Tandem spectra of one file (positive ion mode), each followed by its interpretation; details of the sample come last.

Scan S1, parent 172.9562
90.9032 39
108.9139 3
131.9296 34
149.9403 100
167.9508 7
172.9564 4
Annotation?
Likely inorganic or metal-containing ion. It comes off at 10.9 min.

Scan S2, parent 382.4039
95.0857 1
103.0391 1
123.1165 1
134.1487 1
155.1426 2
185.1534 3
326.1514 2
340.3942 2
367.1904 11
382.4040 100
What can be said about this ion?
Mass differences fit C2H2O to 340.3942. It comes off at 11.2 min.

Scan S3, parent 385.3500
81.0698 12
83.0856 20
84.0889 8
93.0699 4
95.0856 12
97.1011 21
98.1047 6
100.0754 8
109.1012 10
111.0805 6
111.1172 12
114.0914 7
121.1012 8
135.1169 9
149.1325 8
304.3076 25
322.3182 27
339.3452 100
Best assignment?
Mass differences fit CH2O2 to 339.3452. It comes off at 11.5 min.

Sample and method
Source given for the study: environmental samples
Mass spectrometer: Q Exactive
Method: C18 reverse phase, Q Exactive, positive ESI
Dataset: Lab ETNP 2017 and 2018
